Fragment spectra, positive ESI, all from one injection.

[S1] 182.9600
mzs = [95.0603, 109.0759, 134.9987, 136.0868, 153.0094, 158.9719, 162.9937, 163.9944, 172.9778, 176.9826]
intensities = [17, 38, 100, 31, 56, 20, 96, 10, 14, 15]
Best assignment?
Probably not a sample metabolite as such: calcium adduct ion, CaC6H2NO2Na+. Confidence 0.59. It comes off at 0.2 min.

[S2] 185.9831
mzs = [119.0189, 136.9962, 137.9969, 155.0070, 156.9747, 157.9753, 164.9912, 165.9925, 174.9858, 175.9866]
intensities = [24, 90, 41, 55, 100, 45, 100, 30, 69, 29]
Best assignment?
Unknown. It comes off at 0.2 min.

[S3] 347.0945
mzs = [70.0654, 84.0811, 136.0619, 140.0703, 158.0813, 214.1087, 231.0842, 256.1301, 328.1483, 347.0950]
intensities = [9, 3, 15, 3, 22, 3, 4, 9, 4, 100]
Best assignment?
Fragments with one fitting formula: 158.0813 C7H12NO3+, 140.0703 C7H10NO2+, 136.0619 C5H6N5+, 84.0811 C5H10N+, 70.0654 C4H8N+. It comes off at 0.4 min.

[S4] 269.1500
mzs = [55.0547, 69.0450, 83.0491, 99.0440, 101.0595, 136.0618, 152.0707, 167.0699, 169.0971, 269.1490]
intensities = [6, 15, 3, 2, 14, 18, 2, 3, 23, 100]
assignment = ["C4H7+", "C3H5N2+", "C5H7O+", "C5H7O2+", "C5H9O2+", "", "C8H10NO2+", "C9H11O3+", "C8H13N2O2+", "C13H21N2O4+ precursor"]
What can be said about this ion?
Best ion formula, uncertain: C13H21N2O4+. This scan alone may not settle the call. Confidence 0.67. It comes off at 0.5 min.

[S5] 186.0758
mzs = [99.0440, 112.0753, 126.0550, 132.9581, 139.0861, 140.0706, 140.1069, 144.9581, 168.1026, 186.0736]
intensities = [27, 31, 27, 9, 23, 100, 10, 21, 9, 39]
assignment = ["C5H7O2+", "C6H10NO+", "C6H8NO2+", "", "", "C7H10NO2+", "", "", "", ""]
What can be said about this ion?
Likely formula C8H11NO4 ([M+H]+, ion C8H12NO4+). Confidence 0.79. It comes off at 0.4 min.

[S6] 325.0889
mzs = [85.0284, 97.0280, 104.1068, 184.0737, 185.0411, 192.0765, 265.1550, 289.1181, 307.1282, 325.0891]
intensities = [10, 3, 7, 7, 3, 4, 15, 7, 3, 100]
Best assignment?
Fragments with one fitting formula: 104.1068 C5H14NO+, 97.0280 C5H5O2+, 85.0284 C4H5O2+. It comes off at 0.5 min.

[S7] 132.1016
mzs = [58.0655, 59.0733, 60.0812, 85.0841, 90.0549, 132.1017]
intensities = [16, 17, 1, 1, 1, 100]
assignment = ["C3H8N+ dimethyliminium", "", "C3H10N+ protonated trimethylamine", "", "C3H8NO2+", "C6H14NO2+ precursor"]
What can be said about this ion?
[M+H]+ of C6H13NO2; probably Beta-alanine betaine, C[N+](C)(C)CCC(=O)[O-] or a near isomer. Likely class: Organonitrogen compounds. Confidence 0.73. It comes off at 0.3 min.
Chance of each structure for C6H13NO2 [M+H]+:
- Beta-alanine betaine, C[N+](C)(C)CCC(=O)[O-] (0.73)
- other (0.27)

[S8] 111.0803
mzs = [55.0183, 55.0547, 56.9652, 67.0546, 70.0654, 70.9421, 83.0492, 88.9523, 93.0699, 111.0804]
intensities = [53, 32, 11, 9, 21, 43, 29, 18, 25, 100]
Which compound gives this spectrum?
Losses from the precursor: H2O to 93.0699, C2H4 to 83.0492, C4H8 to 55.0183. Fragments with one fitting formula: 93.0699 C7H9+, 83.0492 C5H7O+, 70.0654 C4H8N+, 67.0546 C5H7+, 55.0547 C4H7+, 55.0183 C3H3O+. It comes off at 0.5 min.

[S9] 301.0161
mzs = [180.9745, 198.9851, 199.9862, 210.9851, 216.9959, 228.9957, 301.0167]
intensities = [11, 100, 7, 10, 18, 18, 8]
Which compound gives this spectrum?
Tentative formulas, best first: C9H10NaO10+ (85% of fragment height). If right, neutral C9H10O10, [M+Na]+. Under C9H10NaO10+: assigned ions: 228.9957 C6H6NaO8+, 216.9959 C5H6NaO8+, 210.9851 C6H4NaO7+, 198.9851 C5H4NaO7+. It comes off at 0.3 min.

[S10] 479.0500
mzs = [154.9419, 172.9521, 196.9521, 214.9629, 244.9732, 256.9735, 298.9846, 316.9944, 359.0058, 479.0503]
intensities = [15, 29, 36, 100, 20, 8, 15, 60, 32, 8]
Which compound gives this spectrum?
Likely inorganic or metal-containing ion. Confidence 0.80. It comes off at 0.3 min.

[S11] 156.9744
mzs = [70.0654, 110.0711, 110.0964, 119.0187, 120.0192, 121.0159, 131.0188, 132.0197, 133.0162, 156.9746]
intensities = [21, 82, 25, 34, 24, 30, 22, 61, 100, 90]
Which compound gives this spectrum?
No annotation. It comes off at 0.2 min.

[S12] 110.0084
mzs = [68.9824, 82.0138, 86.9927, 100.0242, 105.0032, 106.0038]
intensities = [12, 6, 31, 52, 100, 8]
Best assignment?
Probably not a sample metabolite as such: magnesium adduct ion, MgC3H4NO2+. Confidence 0.96. It comes off at 0.2 min.

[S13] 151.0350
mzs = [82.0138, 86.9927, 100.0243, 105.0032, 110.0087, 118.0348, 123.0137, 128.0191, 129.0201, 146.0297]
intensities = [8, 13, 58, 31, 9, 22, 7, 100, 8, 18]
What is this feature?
Probably not a sample metabolite as such: magnesium adduct ion, MgC5H7N2O2+. Confidence 0.79. It comes off at 0.2 min.

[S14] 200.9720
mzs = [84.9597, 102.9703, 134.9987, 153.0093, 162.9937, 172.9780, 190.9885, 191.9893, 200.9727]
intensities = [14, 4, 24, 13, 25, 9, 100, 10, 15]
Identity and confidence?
Probably not a sample metabolite as such: magnesium adduct ion, MgC8H3NO2S+. Confidence 0.62. It comes off at 0.2 min.

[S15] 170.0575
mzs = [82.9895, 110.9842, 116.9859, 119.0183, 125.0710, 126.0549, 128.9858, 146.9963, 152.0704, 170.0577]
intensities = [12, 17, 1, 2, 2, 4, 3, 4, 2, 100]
assignment = ["C2H4KO+", "C3H4KO2+", "", "", "", "", "", "", "", "C6H13KNO2+ precursor"]
Identity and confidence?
[M+K]+ of C6H13NO2; probably Beta-alanine betaine, C[N+](C)(C)CCC(=O)[O-] or a near isomer. Likely class: Organonitrogen compounds. Another ion of the same compound would help confirm this. Confidence 0.72. It comes off at 0.3 min.

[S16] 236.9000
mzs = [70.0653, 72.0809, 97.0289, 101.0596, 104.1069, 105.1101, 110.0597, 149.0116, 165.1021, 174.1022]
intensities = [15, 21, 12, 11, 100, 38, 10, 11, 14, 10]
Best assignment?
Unknown. It comes off at 0.3 min.

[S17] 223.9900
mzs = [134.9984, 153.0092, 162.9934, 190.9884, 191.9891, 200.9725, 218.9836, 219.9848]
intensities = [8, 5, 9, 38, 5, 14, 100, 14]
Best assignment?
Likely metal adduct ion. Confidence 0.58. It comes off at 0.2 min.

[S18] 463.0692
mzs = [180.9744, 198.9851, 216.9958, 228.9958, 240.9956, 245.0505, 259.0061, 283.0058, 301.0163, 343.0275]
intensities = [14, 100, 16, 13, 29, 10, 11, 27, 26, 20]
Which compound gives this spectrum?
Losses from the precursor: C6H10O5 to 301.0163, C6H12O6 to 283.0058. Tentative formulas, best first: C19H21ClN2NaO6S+ (100% of fragment height). It comes off at 0.3 min.

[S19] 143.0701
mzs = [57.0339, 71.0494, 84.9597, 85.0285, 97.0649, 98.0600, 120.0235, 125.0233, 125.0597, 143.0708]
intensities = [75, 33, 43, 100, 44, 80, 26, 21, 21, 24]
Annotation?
Losses from the precursor: H2O to 125.0597, CH2O2 to 97.0649. Fragments with one fitting formula: 125.0597 C7H9O2+, 98.0600 C5H8NO+, 97.0649 C6H9O+, 85.0285 C4H5O2+, 71.0494 C4H7O+, 57.0339 C3H5O+. It comes off at 0.5 min.

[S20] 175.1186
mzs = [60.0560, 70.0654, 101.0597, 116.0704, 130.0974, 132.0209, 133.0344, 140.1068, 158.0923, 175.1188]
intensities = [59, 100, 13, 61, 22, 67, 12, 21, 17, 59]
assignment = ["", "C4H8N+", "", "C5H10NO2+ (*CCCC(N)C(=O)O)", "C5H12N3O+", "", "", "", "C6H12N3O2+", "C6H15N4O2+ precursor"]
What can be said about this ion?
Likely Arginine, NC(N)=NCCCC(N)C(=O)O (C6H14N4O2, [M+H]+). Confidence 0.86. It comes off at 0.2 min.
Chance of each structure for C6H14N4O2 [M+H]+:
- Arginine, NC(N)=NCCCC(N)C(=O)O (0.86)
- other (0.14)

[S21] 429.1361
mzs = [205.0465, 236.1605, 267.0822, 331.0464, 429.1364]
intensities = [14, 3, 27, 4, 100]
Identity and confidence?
The ion is C17H26NaO11+. This scan alone may not settle the call. It comes off at 0.4 min.

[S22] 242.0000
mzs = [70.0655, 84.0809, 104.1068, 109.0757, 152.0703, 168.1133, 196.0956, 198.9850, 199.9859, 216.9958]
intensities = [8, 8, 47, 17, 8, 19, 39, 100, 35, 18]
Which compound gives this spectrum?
Likely inorganic or metal-containing ion. This scan alone may not settle the call. Confidence 0.78. It comes off at 0.3 min.

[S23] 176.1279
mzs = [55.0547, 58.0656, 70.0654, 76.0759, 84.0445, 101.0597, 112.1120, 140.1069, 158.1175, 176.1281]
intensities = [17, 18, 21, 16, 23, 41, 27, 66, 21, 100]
assignment = ["C4H7+", "C3H8N+", "C4H8N+", "C3H10NO+", "C4H6NO+", "C5H9O2+", "C7H14N+", "C8H14NO+", "C8H16NO2+", "C8H18NO3+ precursor"]
Annotation?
Tentatively 5-(2-hydroxypropylamino)pentanoic acid, CC(O)CNCCCCC(=O)O (C8H17NO3, [M+H]+). Confidence 0.60. It comes off at 0.4 min.
Chance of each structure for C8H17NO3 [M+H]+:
- 5-(2-hydroxypropylamino)pentanoic acid, CC(O)CNCCCCC(=O)O (0.60)
- 5-(3-hydroxypropylamino)pentanoic acid, O=C(O)CCCCNCCCO (0.09)
- other (0.31)

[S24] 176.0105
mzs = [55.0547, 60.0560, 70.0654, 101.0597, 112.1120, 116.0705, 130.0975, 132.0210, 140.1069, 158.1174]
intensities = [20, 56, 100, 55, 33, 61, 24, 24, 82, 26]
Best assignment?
Losses from the precursor: CO2 to 132.0210. Fragments with one fitting formula: 55.0547 C4H7+. It comes off at 0.3 min.

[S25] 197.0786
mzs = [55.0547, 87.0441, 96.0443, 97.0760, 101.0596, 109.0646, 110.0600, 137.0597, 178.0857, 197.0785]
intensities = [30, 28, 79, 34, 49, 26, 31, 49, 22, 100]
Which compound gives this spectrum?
Best ion formula, uncertain: C8H14NaO4+. The call may need more than this one scan. It comes off at 0.5 min.

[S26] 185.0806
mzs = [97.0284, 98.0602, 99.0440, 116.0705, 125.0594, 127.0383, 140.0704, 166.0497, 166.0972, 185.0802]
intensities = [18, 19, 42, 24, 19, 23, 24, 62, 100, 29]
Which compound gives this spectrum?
Likely formula C9H12O4 ([M+H]+, ion C9H13O4+). It comes off at 0.5 min.

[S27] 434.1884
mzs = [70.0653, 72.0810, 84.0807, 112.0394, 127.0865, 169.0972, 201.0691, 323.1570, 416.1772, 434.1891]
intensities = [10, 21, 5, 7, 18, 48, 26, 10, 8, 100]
assignment = ["C4H8N+", "C4H10N+", "C5H10N+", "C5H6NO2+", "C6H11N2O+", "C8H13N2O2+", "", "C12H27N4O2S2+", "C17H30N5O3S2+", "C17H32N5O4S2+ precursor"]
Identity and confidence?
Likely formula C17H31N5O4S2 ([M+H]+, ion C17H32N5O4S2+). Likely class: Carboxylic acids and derivatives. Confidence 0.85. It comes off at 0.4 min.

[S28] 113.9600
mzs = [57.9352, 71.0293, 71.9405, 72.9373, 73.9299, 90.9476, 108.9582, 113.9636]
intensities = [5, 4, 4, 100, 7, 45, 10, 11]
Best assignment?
Likely inorganic or metal-containing ion. Confidence 0.80. It comes off at 0.2 min.

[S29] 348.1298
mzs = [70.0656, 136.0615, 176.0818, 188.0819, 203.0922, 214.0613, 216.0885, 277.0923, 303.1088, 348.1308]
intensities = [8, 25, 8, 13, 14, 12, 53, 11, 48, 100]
assignment = ["C4H8N+", "C5H6N5+", "C9H10N3O+", "C10H10N3O+", "", "C11H8N3O2+", "C10H10N5O+", "C12H13N4O4+", "C14H15N4O4+", "C15H18N5O5+ precursor"]
Annotation?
Tentatively Kinetin Riboside, OCC1OC(n2cnc3c(NCc4ccco4)ncnc32)C(O)C1O (C15H17N5O5, [M+H]+). Confidence 0.67. It comes off at 0.5 min.
Chance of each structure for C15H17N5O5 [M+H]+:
- Kinetin Riboside, OCC1OC(n2cnc3c(NCc4ccco4)ncnc32)C(O)C1O (0.67)
- other (0.33)

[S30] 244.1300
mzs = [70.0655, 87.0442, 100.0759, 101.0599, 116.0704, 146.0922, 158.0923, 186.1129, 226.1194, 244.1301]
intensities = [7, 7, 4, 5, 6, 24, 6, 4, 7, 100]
assignment = ["C4H8N+", "C4H7O2+", "C5H10NO+", "C5H9O2+", "C5H10NO2+", "C5H12N3O2+", "C6H12N3O2+", "C9H16NO3+", "C10H16N3O3+", "C10H18N3O4+ precursor"]
Which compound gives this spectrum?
Best ion formula, uncertain: C10H18N3O4+. Confidence 0.82. It comes off at 0.4 min.

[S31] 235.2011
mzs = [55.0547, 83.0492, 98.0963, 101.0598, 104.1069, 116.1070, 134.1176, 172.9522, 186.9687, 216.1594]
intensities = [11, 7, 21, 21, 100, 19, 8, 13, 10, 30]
assignment = ["C4H7+", "C5H7O+", "C6H12N+", "C5H9O2+", "C5H14NO+", "C6H14NO+", "C6H16NO2+", "", "", ""]
What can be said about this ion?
Best ion formula, uncertain: C11H27N2O3+. Confidence 0.51. It comes off at 0.3 min.

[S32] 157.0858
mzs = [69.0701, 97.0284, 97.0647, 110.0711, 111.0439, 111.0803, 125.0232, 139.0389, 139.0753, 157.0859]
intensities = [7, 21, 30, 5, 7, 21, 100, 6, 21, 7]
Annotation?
Likely formula C8H12O3 ([M+H]+, ion C8H13O3+). It comes off at 0.5 min.

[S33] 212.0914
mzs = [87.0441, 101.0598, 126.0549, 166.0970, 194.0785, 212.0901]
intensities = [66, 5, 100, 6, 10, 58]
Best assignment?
Tentative formulas, best first: C10H14NO4+ (55% of fragment height). If right, neutral C10H13NO4, [M+H]+. Under C10H14NO4+: assigned ions: 126.0549 C6H8NO2+, 101.0598 C5H9O2+, 87.0441 C4H7O2+. It comes off at 0.4 min.

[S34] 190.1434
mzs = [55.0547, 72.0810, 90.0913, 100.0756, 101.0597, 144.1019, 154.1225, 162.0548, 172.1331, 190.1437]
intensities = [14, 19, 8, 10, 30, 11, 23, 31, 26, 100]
assignment = ["C4H7+", "C4H10N+", "C4H12NO+", "C5H10NO+", "C5H9O2+", "C7H14NO2+", "C9H16NO+", "", "C9H18NO2+", "C9H20NO3+ precursor"]
Identity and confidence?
Likely formula C9H19NO3 ([M+H]+, ion C9H20NO3+). Confidence 0.97. It comes off at 0.4 min.
Chance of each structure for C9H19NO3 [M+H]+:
- CC(O)C(C)NCCCCC(=O)O (in silico) (0.08)
- 5-(4-hydroxybutylamino)pentanoic acid, O=C(O)CCCCNCCCCO (0.07)
- other (0.85)

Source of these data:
Source: Homo sapiens
Mass spectrometer: Q Exactive
Preparation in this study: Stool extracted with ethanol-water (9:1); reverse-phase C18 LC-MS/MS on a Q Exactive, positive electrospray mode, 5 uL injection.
Time: visit 1
Extract: ethanol-water (9:1)
Material: stool
Method: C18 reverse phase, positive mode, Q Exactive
Treatment: sleep restriction/sleep loss
Dataset: ONR Primary - Stool
